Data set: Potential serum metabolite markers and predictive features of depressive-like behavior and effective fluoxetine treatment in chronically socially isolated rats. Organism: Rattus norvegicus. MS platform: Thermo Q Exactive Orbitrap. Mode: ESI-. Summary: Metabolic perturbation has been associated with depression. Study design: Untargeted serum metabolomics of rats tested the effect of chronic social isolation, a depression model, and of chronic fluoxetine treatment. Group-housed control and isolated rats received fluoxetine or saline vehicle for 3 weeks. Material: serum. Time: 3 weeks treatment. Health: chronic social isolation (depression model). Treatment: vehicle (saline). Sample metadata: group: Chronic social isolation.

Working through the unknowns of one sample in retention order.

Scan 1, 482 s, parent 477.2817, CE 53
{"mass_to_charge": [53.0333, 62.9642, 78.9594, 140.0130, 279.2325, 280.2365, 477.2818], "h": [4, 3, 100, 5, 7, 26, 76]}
Likely the lipid LPE 18:2 (C23H44NO7P, [M-H]-). The selected precursor is its M+1 isotope peak. (p = 0.74)

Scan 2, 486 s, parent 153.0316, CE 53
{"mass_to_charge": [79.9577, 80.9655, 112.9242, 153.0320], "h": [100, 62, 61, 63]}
Likely inorganic or metal-containing ion. This scan alone may not settle the call. (p = 0.78)

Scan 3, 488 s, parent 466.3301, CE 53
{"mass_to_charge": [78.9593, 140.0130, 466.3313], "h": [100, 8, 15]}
A weak lead: LPE O-18:0, C23H50NO6P, [M-H]-. (p = 0.67).
Peaks: 466.3313 C23H49NO6P- (precursor); 140.0130 C2H7NO4P-; 78.9593 O3P-

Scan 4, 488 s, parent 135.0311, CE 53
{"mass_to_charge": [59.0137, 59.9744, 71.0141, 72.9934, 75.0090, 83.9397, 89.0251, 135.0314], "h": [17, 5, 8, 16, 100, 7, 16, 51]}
Tentative composition C5H3N4O-. This scan alone may not settle the call.

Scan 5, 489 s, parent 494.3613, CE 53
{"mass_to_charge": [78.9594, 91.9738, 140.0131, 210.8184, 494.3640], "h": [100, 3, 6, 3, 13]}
Formula candidates: C25H53NO6P- (score 0.54, explains 42%). If C25H53NO6P-: main product ions: 140.0131 C2H7NO4P-, 78.9594 O3P-.

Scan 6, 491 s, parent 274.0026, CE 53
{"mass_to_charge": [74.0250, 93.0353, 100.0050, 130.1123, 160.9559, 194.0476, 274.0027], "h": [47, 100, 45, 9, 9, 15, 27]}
[M-H]- of C9H9NO7S; a weak lead is 4-Hydroxyhippuric acid sulfate, O=C(O)CNC(=O)c1ccc(OS(=O)(=O)O)cc1 or something close to it. The candidate was generated in silico. (p = 0.83).
Peaks: 274.0027 C9H8NO7S- (precursor); 160.9559 C4HO5S-; 100.0050 C3H2NO3-; 93.0353 C6H5O-; 74.0250 C2H4NO2-
Possible structures for C9H9NO7S [M-H]- (probability): 83% 4-Hydroxyhippuric acid sulfate, O=C(O)CNC(=O)c1ccc(OS(=O)(=O)O)cc1 (in silico); 17% none of these

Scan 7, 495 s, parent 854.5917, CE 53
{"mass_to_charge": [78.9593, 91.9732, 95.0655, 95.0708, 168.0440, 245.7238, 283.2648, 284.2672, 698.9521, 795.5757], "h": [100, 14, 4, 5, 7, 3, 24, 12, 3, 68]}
C47H85NO10P-; most likely C46H84NO8P as [M+HCOO]-. No structure assigned. This scan alone may not settle the call. (p = 0.71).
Peaks: 283.2648 C18H35O2-; 168.0440 C4H11NO4P-; 78.9593 O3P-

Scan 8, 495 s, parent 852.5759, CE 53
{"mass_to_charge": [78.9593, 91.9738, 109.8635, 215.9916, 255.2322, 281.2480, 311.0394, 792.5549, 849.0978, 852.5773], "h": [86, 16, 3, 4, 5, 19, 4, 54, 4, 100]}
Likely the lipid PC 38:5 (C46H82NO8P, [M+HCOO]-). (p = 0.80).
Peaks: 852.5773 C47H83NO10P- (precursor); 792.5549 C45H79NO8P- (loss of C2H4O2); 215.9916 C3H7NO8P-; 78.9593 O3P-

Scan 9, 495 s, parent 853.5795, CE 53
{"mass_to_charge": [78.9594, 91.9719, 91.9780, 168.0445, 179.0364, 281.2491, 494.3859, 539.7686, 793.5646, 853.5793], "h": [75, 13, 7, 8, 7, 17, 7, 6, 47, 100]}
Likely the lipid PC 38:5 (C46H82NO8P, [M+HCOO]-). The selected precursor is its M+1 isotope peak. (p = 0.75)

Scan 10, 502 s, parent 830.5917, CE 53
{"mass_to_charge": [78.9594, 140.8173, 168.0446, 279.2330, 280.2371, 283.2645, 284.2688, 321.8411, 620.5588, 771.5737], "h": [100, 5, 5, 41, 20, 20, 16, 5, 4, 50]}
A weak lead: PC 36:2, C44H84NO8P, [M+HCOO]-. (p = 0.66).
Peaks: 283.2645 C18H35O2-; 279.2330 C18H31O2-; 168.0446 C4H11NO4P-; 78.9594 O3P-

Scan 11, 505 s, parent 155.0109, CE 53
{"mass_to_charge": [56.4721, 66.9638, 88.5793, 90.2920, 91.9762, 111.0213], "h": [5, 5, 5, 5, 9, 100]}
Tentative composition C3H8O5P-. (p = 0.52).
Peaks: 111.0213 C2H8O3P- (loss of CO2)
Possible structures for CH5O3P [M+CH3COO]- (probability): 10% Methylphosphonic acid, CP(=O)(O)O; 90% none of these

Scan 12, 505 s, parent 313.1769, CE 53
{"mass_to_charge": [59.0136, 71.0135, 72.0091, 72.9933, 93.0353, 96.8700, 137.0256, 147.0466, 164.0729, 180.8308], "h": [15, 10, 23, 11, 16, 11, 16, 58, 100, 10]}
Not annotated.

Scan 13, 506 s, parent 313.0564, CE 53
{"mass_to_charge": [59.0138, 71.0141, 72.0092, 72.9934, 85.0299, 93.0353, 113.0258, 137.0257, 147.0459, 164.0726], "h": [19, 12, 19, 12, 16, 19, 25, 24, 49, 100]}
Tentative composition C13H13O9-. (p = 0.69) The spectrum may be mixed.
Peaks: 147.0459 C9H7O2-; 137.0257 C7H5O3-; 113.0258 C5H5O3-; 93.0353 C6H5O-; 85.0299 C4H5O2-; 72.9934 C2HO3-; 71.0141 C3H3O2-; 59.0138 C2H3O2-
Possible structures for C13H14O9 [M-H]- (probability): 18% O=C(OC1OC(C(=O)O)C(O)C(O)C1O)c1ccc(O)cc1; 8% 1-Salicylate glucuronide, O=C(O)c1ccccc1OC1OC(C(=O)O)C(O)C(O)C1O; 4% Salicylacyl glucuronide, O=C(OC1OC(C(=O)O)C(O)C(O)C1O)c1ccccc1O; 4% O=C(O)c1ccc(OC2OC(C(=O)O)C(O)C(O)C2O)cc1; 66% none of these

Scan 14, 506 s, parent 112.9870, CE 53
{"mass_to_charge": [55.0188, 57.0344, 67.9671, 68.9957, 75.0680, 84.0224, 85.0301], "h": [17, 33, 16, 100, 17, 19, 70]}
Losses from the precursor: CH3NO to 67.9671.

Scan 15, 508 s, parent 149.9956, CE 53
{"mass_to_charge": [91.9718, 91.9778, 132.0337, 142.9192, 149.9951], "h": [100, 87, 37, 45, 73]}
Likely inorganic or metal-containing ion. (p = 0.65)
